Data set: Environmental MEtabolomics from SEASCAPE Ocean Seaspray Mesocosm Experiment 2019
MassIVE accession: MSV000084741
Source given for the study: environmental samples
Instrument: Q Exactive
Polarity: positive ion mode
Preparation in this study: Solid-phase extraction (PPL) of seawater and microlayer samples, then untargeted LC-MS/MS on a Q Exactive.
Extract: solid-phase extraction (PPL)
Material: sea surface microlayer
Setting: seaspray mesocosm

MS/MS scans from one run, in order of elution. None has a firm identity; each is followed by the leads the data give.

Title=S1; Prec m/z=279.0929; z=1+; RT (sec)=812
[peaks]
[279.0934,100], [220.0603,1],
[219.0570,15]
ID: Ion formula probably C18H16OP+. A better scan would help confirm this.

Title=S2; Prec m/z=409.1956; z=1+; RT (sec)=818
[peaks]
[409.1952,33] = C16H35NaO8P+ (precursor), [321.1434,10] = C12H27NaO6P+ (loss of C4H8O2),
[291.0959,4], [265.0809,90] = C8H19NaO6P+,
[247.0703,19] = C8H17NaO5P+, [191.0078,16] = C4H9NaO5P+,
[188.0995,9], [187.0963,9] = C9H15O4+,
[185.1146,100] = C8H18NaO3+, [155.0701,2],
[146.9816,20] = C2H5NaO4P+, [129.0545,4] = C6H9O3+,
[115.0752,3], [89.0594,7] = C4H9O2+
ID: Tentatively bis[2-(2-butoxyethoxy)ethyl] hydrogen phosphate, CCCCOCCOCCOP(=O)(O)OCCOCCOCCCC (C16H35O8P, [M+Na]+). Class: Organic phosphoric acids and derivatives. Confidence 0.68.
Possible structures for C16H35O8P [M+Na]+ (probability): 0.68 bis[2-(2-butoxyethoxy)ethyl] hydrogen phosphate, CCCCOCCOCCOP(=O)(O)OCCOCCOCCCC; 0.32 something else

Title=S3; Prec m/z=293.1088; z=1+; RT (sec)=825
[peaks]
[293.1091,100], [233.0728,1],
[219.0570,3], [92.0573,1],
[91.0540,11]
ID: [M+H]+ of C19H17OP: Benzyldiphenylphosphine oxide, O=P(Cc1ccccc1)(c1ccccc1)c1ccccc1.

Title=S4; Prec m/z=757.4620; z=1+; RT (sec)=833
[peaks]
[757.4633,51] = C42H65N2O10+ (precursor), [739.4527,31] = C42H63N2O9+ (loss of H2O),
[721.4470,5], [698.4431,8],
[697.4407,100] = C40H61N2O8+ (loss of C2H4O2), [679.4312,61] = C40H59N2O7+ (loss of C2H6O3),
[676.9820,5], [661.4189,27] = C40H57N2O6+ (loss of C2H8O4),
[643.4094,10] = C40H55N2O5+, [507.2759,9],
[308.2191,13], [248.1993,20],
[212.2363,5] = C14H30N+, [112.1114,7] = C7H14N+
ID: Ion C42H65N2O10+, likely [M+H]+ of C42H64N2O10; structure open. Confidence 0.72.
Possible structures for C42H64N2O10 [M+H]+ (probability): 0.05 CNCCNCC1(O)C2OC(=O)C=C2C2C(CC3(O)C2(C)CCC2C3(O)CC3CC(C(C)C4CCCC4)CCC4C(O)CCC2(C=O)C34OC(C)=O)C1O (in silico); 0.03 CNCCNCC1(O)C2OC(=O)C=C2C2C(CC3(OC(C)=O)C2(C)CCC2C3(O)CC3CC(C(C)C4CCCC4)CCC4C(O)CCC2(C=O)C34O)C1O (in silico); 0.03 CNCCNCC1(O)C2OC(=O)C=C2C2C(CC3(O)C2(C)CCC2C3(O)CC3CC(C(C)C4CCCC4)CCC4C(OC(C)=O)CCC2(C=O)C34O)C1O (in silico); 0.89 something else

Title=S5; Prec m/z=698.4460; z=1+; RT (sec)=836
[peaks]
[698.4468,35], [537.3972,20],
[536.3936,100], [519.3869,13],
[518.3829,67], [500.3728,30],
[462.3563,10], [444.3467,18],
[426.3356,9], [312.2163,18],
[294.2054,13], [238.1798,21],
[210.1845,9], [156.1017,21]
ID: Precursor loses C6H10O5 to 536.3936, C6H12O6 to 518.3829. Candidate ion formulas, none certain: C37H64NO11+ (score 0.83, explains 92%). Assuming C37H64NO11+: fragment formulas: 536.3936 C31H54NO6+, 518.3829 C31H52NO5+, 500.3728 C31H50NO4+, 462.3563 C28H48NO4+, 444.3467 C28H46NO3+, 426.3356 C28H44NO2+, 312.2163 C17H30NO4+, 294.2054 C17H28NO3+, 238.1798 C14H24NO2+, 210.1845 C13H24NO+, 156.1017 C8H14NO2+. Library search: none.

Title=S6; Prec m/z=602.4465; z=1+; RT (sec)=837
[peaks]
[177.1120,9] = C8H17O4+, [133.0859,55] = C6H13O3+,
[123.1167,6] = C9H15+, [117.0910,6] = C6H13O2+,
[111.1166,8] = C8H15+, [109.1010,9] = C8H13+,
[107.0700,8] = C4H11O3+, [97.1010,35] = C7H13+,
[95.0854,11] = C7H11+, [89.0595,100] = C4H9O2+,
[87.0438,6] = C4H7O2+, [83.0853,20] = C6H11+,
[81.0697,7] = C6H9+, [69.0697,11] = C5H9+
ID: Ion C29H64NO11+, likely [M+NH4]+ of C29H60O11; structure open. Confidence 0.97.
Possible structures for C29H60O11 [M+NH4]+ (probability): 0.17 CCCCCCCCCCCCC(OO)OCCOCCOCCOCCOCCOCCOCCOCCO; 0.12 OCCCCCCCCCCCOCCOCCOCCOCCOCCOCCOCCOCCOCCO (in silico); 0.07 CCCCCCCCCC(O)COCCOCCOCCOCCOCCOCCOCCOCCOCCO; 0.64 something else

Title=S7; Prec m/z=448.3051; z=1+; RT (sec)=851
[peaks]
[412.3627,11], [412.2819,9],
[411.3580,27], [355.2629,100] = C24H35O2+ (loss of C2H7NO3),
[337.2520,27] = C24H33O+, [319.2404,17] = C24H31+,
[245.1543,8], [241.1957,12],
[227.1793,8] = C17H23+, [227.1429,9] = C16H19O+,
[213.1635,14] = C16H21+, [209.1323,8] = C16H17+,
[199.1486,10] = C15H19+, [76.0392,9] = C2H6NO2+
ID: Ion formula probably C26H42NO5+. Class: Steroids and steroid derivatives. Confidence 0.81.

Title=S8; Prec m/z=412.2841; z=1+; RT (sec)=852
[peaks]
[412.2845,44] = C26H38NO3+ (precursor), [338.2559,26],
[337.2526,100] = C24H33O+ (loss of C2H5NO2), [320.2456,14],
[319.2420,53] = C24H31+ (loss of C2H7NO3), [295.2419,22] = C22H31+,
[241.1949,20] = C18H25+, [227.1791,24] = C17H23+,
[227.1434,23] = C16H19O+, [213.1638,26] = C16H21+,
[209.1324,22] = C16H17+, [199.1480,19] = C15H19+,
[158.0811,39] = C7H12NO3+, [76.0391,23] = C2H6NO2+
ID: Ion C26H38NO3+, likely [M+H-2H2O]+ of C26H41NO5; structure open. Class: Steroids and steroid derivatives. Confidence 0.90.

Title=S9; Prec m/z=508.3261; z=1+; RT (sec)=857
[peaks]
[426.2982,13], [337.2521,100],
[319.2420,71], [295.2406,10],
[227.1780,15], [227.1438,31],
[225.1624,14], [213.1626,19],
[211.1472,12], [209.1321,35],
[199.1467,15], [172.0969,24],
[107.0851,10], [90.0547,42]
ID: Ion C28H46NO7+, likely [M+H]+ of C28H45NO7; structure open.

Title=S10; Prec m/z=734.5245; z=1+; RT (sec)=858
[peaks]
[177.1124,5] = C8H17O4+, [133.0856,51] = C6H13O3+,
[117.0906,8] = C6H13O2+, [111.1165,6] = C8H15+,
[109.1008,6] = C8H13+, [107.0698,9] = C4H11O3+,
[97.1008,36] = C7H13+, [95.0850,13] = C7H11+,
[89.0593,100] = C4H9O2+, [87.0437,12] = C4H7O2+,
[83.0850,15] = C6H11+, [81.0694,10] = C6H9+,
[69.0697,9] = C5H9+, [59.0489,5] = C3H7O+
ID: Ion C35H76NO14+, likely [M+NH4]+ of C35H72O14; structure open. Confidence 0.89.

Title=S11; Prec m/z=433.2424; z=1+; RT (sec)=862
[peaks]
[261.1317,3], [217.1066,16] = C10H17O5+,
[215.1270,4], [173.0805,23] = C8H13O4+,
[161.0805,6] = C7H13O4+, [155.0701,100] = C8H11O3+,
[147.0644,3], [143.0691,4],
[136.0601,3], [129.0543,18] = C6H9O3+,
[127.0746,4] = C7H11O2+, [111.0440,9] = C6H7O2+,
[101.0593,3], [83.0488,4]
ID: Ion formula probably C21H37O9+. Confidence 0.84.

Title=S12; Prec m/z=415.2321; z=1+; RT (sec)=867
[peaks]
[215.1275,10] = C11H19O4+, [201.1120,33] = C10H17O4+,
[197.1171,5] = C11H17O3+, [183.1015,14] = C10H15O3+,
[179.1066,5] = C11H15O2+, [148.0685,4],
[147.0651,72] = C6H11O4+, [130.0578,5],
[129.0545,100] = C6H9O3+, [111.0438,37] = C6H7O2+,
[101.0595,35] = C5H9O2+, [83.0489,6] = C5H7O+,
[69.0696,12] = C5H9+, [55.0540,3]
ID: Ion C21H35O8+, likely [M+H]+ of C21H34O8; structure open. Confidence 0.85.

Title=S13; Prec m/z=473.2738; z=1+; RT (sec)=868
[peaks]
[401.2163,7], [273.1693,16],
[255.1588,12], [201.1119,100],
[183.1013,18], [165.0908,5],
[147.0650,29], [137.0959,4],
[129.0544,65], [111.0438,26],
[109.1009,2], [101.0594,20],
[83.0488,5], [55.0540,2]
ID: Candidate ion formulas, none certain: C24H41O9+ (score 0.88, explains 96%). Assuming C24H41O9+: peaks explained: 401.2163 C20H33O8+, 273.1693 C14H25O5+, 255.1588 C14H23O4+, 201.1119 C10H17O4+, 183.1013 C10H15O3+, 165.0908 C10H13O2+, 147.0650 C6H11O4+, 137.0959 C9H13O+, 129.0544 C6H9O3+, 111.0438 C6H7O2+, 101.0594 C5H9O2+, 83.0488 C5H7O+. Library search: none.

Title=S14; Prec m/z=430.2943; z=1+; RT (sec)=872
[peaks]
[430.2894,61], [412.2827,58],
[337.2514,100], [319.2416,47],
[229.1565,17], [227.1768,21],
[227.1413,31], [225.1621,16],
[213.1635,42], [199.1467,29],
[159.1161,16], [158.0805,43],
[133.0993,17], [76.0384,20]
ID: Precursor loses H2O to 412.2827. Candidate ion formulas, none certain: C26H40NO4+ (score 0.95, explains 46%). Assuming C26H40NO4+: main product ions: 412.2827 C26H38NO3+, 337.2514 C24H33O+, 319.2416 C24H31+, 213.1635 C16H21+, 159.1161 C12H15+, 158.0805 C7H12NO3+, 76.0384 C2H6NO2+. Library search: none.

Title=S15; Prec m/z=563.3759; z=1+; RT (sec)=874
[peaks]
[563.3756,100] = C27H56NaO10+ (precursor), [201.1122,1] = C10H17O4+,
[147.0654,1] = C6H11O4+, [129.0542,1] = C6H9O3+
ID: [M+Na]+ of C27H56O10, probably PPG (9), CC(O)COC(C)COC(C)COC(C)COC(C)COC(C)COC(C)COC(C)COC(C)CO. Another ion of the same compound would help confirm this. Confidence 0.74.

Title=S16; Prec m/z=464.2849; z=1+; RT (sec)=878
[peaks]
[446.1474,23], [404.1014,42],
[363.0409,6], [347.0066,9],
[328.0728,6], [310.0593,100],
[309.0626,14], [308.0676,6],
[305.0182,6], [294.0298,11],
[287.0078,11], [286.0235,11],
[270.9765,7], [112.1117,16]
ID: Ion formula probably C22H42NO9+. Another ion of the same compound would help confirm this. Some main peaks are unassigned, so the spectrum may be mixed.

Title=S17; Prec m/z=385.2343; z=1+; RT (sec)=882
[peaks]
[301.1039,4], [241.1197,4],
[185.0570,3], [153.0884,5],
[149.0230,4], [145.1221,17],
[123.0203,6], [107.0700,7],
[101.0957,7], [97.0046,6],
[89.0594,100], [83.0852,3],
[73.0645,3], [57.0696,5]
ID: Candidate ion formulas, none certain: C17H38O7P+ (score 0.67, explains 83%); C22H34NaO4+ (score 0.14, explains 88%). If right, neutral C17H37O7P, [M+H]+. Assuming C17H38O7P+: fragments: 241.1197 C9H22O5P+, 145.1221 C8H17O2+, 123.0203 C3H8O3P+, 107.0700 C4H11O3+, 101.0957 C6H13O+, 97.0046 CH6O3P+, 89.0594 C4H9O2+, 57.0696 C4H9+. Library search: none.

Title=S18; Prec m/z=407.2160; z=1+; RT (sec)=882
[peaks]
[407.2161,100] = C17H37NaO7P+ (precursor), [319.1639,12] = C13H29NaO5P+ (loss of C4H8O2),
[263.1015,61] = C9H21NaO5P+, [185.1144,34] = C8H18NaO3+,
[89.0594,3] = C4H9O2+
ID: Ion formula probably C17H37NaO7P+. Confidence 0.67.
Possible structures for C17H37O7P [M+Na]+ (probability): 0.11 CCCCOCCOCCOP(C)(=O)OCCOCCOCCCC (in silico); 0.89 something else

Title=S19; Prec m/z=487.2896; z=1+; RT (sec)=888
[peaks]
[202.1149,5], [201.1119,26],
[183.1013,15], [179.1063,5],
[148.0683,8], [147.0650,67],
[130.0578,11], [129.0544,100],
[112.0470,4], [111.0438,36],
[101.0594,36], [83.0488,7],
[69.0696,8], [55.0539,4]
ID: Candidate ion formulas, none certain: C25H43O9+ (score 0.70, explains 80%). Assuming C25H43O9+: main product ions: 201.1119 C10H17O4+, 183.1013 C10H15O3+, 179.1063 C11H15O2+, 147.0650 C6H11O4+, 129.0544 C6H9O3+, 111.0438 C6H7O2+, 101.0594 C5H9O2+, 83.0488 C5H7O+, 69.0696 C5H9+, 55.0539 C4H7+. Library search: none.

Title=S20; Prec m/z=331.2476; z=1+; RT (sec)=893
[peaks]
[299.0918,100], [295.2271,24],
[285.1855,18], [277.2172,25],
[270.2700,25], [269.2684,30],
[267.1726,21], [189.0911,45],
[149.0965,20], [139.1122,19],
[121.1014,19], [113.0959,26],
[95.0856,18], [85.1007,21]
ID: Ion formula probably C18H35O5+. Another ion of the same compound would help confirm this.

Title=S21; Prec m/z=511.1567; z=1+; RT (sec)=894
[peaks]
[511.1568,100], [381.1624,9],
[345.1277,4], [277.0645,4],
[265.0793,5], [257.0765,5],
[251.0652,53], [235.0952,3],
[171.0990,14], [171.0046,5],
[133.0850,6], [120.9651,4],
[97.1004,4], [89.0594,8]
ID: Ion formula probably C25H28NaO10+. A better scan would help confirm this.

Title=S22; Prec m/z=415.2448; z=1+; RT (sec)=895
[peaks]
[243.0993,36] = C8H20O6P+, [199.0729,45] = C6H16O5P+,
[197.0573,9] = C6H14O5P+, [155.0104,8] = C3H8O5P+,
[143.0103,100] = C2H8O5P+, [129.0544,8] = C6H9O3+,
[124.9997,27] = C2H6O4P+, [101.0959,32] = C6H13O+,
[98.9839,47] = H4O4P+, [83.0853,21] = C6H11+,
[81.0697,8] = C6H9+, [71.0489,11] = C4H7O+,
[57.0696,20] = C4H9+, [55.0540,18] = C4H7+
ID: Ion C18H40O8P+, likely [M+H]+ of C18H39O8P; structure open. Class: Organic phosphoric acids and derivatives. Confidence 0.97.
Possible structures for C18H39O8P [M+H]+ (probability): 0.30 bis(2-butoxyethyl) 2-(3-hydroxybutoxy)ethyl phosphate, CCCCOCCOP(=O)(OCCOCCCC)OCCOCCC(C)O; 0.06 bis(2-butoxyethyl) 2-(2-hydroxybutoxy)ethyl phosphate, CCCCOCCOP(=O)(OCCOCCCC)OCCOCC(O)CC (in silico); 0.05 bis(2-butoxyethyl) 2-(4-hydroxybutoxy)ethyl phosphate, CCCCOCCOP(=O)(OCCOCCCC)OCCOCCCCO; 0.05 bis(2-butoxyethyl) 2-(1-hydroxybutoxy)ethyl phosphate, CCCCOCCOP(=O)(OCCOCCCC)OCCOC(O)CCC; 0.54 something else

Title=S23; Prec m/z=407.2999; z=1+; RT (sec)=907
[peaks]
[287.2002,100], [269.1900,18],
[251.1429,7], [217.1214,14] = C14H17O2+,
[205.1220,48] = C13H17O2+, [187.1115,6] = C13H15O+,
[177.1269,8] = C12H17O+, [157.1217,13] = C9H17O2+,
[115.0751,23] = C6H11O2+, [99.0800,11] = C6H11O+,
[97.0645,7] = C6H9O+, [81.0696,10] = C6H9+,
[59.0489,16] = C3H7O+, [57.0332,39] = C3H5O+
ID: Ion formula C21H43O7+; adduct and structure open. Class: Organooxygen compounds. Confidence 0.93.

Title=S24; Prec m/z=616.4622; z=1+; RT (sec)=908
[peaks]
[175.1326,7] = C9H19O3+, [133.0857,36] = C6H13O3+,
[117.0907,49] = C6H13O2+, [115.0749,12] = C6H11O2+,
[111.1164,9] = C8H15+, [107.0700,6] = C4H11O3+,
[97.1010,16] = C7H13+, [89.0594,60] = C4H9O2+,
[87.0438,9] = C4H7O2+, [83.0854,10] = C6H11+,
[81.0697,8] = C6H9+, [69.0698,9] = C5H9+,
[59.0489,100] = C3H7O+, [57.0335,8] = C3H5O+
ID: Tentatively PPG (10), CC(O)COC(C)COC(C)COC(C)COC(C)COC(C)COC(C)COC(C)COC(C)COC(C)CO (C30H62O11, [M+NH4]+). Class: Organooxygen compounds. A better scan would help confirm this. Confidence 0.56.
Possible structures for C30H62O11 [M+NH4]+ (probability): 0.56 PPG (10), CC(O)COC(C)COC(C)COC(C)COC(C)COC(C)COC(C)COC(C)COC(C)COC(C)CO; 0.44 something else

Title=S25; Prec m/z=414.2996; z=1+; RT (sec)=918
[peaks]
[414.3008,45] = C26H40NO3+ (precursor), [339.2684,100] = C24H35O+ (loss of C2H5NO2),
[321.2577,72] = C24H33+ (loss of C2H7NO3), [229.1945,22] = C17H25+,
[229.1592,39] = C16H21O+, [215.1795,61] = C16H23+,
[211.1482,35] = C16H19+, [201.1639,30] = C15H21+,
[161.1325,29] = C12H17+, [158.0812,35] = C7H12NO3+,
[149.1325,28] = C11H17+, [147.1170,25] = C11H15+,
[135.1169,28] = C10H15+, [76.0391,36] = C2H6NO2+
ID: [M+H-2H2O]+ of C26H43NO5, probably glycodeoxycholic acid, CC(CCC(=O)NCC(=O)O)C1CCC2C3CCC4CC(O)CCC4(C)C3CC(O)C12C. Class: Steroids and steroid derivatives. Confidence 0.85.
Possible structures for C26H43NO5 [M+H-2H2O]+ (probability): 0.85 glycodeoxycholic acid, CC(CCC(=O)NCC(=O)O)C1CCC2C3CCC4CC(O)CCC4(C)C3CC(O)C12C; 0.04 Glycoursodeoxycholic acid, CC(CCC(=O)NCC(=O)O)C1CCC2C3C(O)CC4CC(O)CCC4(C)C3CCC12C; 0.11 something else

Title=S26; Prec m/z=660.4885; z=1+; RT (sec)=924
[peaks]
[430.0431,4], [243.1266,4],
[182.8369,7], [161.1184,4],
[133.0859,4] = C6H13O3+, [117.0909,56] = C6H13O2+,
[115.0749,4] = C6H11O2+, [107.0708,5] = C4H11O3+,
[103.0751,36] = C5H11O2+, [101.0599,7] = C5H9O2+,
[89.0593,17] = C4H9O2+, [81.0699,6] = C6H9+,
[59.0489,100] = C3H7O+, [57.0337,7] = C3H5O+
ID: Ion C32H70NO12+, likely [M+NH4]+ of C32H66O12; structure open. Class: Organooxygen compounds. Confidence 0.83.
Possible structures for C32H66O12 [M+NH4]+ (probability): 0.09 CCOCC(O)COC(C)COC(C)COC(C)COC(C)COC(C)COC(C)COC(C)COC(C)COC(C)CO; 0.04 CC(CO)OCC(C)OCC(C)OCC(C)OCC(C)OCC(C)OCC(C)OCC(C)OCC(C)OCC(C)OCCO (in silico); 0.87 something else

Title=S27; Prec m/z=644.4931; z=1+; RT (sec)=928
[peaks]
[631.1096,3], [543.0868,3],
[269.7829,3], [175.1333,5] = C9H19O3+,
[169.1590,9] = C11H21O+, [135.0808,4] = C9H11O+,
[133.0860,10] = C6H13O3+, [117.0909,48] = C6H13O2+,
[115.0753,7] = C6H11O2+, [99.0808,5] = C6H11O+,
[89.0596,14] = C4H9O2+, [87.0439,3],
[59.0489,100] = C3H7O+, [57.0335,6] = C3H5O+
ID: Tentatively CCOC(C)COC(C)COC(C)COC(C)COC(C)COC(C)COC(C)COC(C)COC(C)COC(C)CO (C32H66O11, [M+NH4]+). Class: Organooxygen compounds. Confidence 0.60.
Possible structures for C32H66O11 [M+NH4]+ (probability): 0.60 CCOC(C)COC(C)COC(C)COC(C)COC(C)COC(C)COC(C)COC(C)COC(C)COC(C)CO; 0.40 something else

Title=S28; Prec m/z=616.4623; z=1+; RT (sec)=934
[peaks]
[570.0743,3], [556.8434,3],
[443.1397,3], [356.7519,3],
[245.7738,3], [228.8963,3],
[193.0905,3], [175.1312,6],
[157.1201,3], [117.0907,52] = C6H13O2+,
[115.0749,12] = C6H11O2+, [99.0794,7] = C6H11O+,
[59.0489,100] = C3H7O+, [57.0331,6] = C3H5O+
ID: [M+NH4]+ of C30H62O11, probably PPG (10), CC(O)COC(C)COC(C)COC(C)COC(C)COC(C)COC(C)COC(C)COC(C)COC(C)CO. Class: Organooxygen compounds. Confidence 0.80.
Possible structures for C30H62O11 [M+NH4]+ (probability): 0.80 PPG (10), CC(O)COC(C)COC(C)COC(C)COC(C)COC(C)COC(C)COC(C)COC(C)COC(C)CO; 0.06 CC(O)COC(C)COC(C)COC(C)COC(C)COCC(C)OCC(C)OCC(C)OCC(C)OCC(C)O; 0.14 something else

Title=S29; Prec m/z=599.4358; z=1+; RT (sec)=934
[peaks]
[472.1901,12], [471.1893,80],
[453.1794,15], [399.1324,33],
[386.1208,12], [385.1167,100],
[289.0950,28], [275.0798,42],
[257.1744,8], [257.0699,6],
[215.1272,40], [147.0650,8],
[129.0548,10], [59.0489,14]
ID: Ion formula probably C30H63O11+. A better scan would help confirm this. Some main peaks are unassigned, so the spectrum may be mixed.
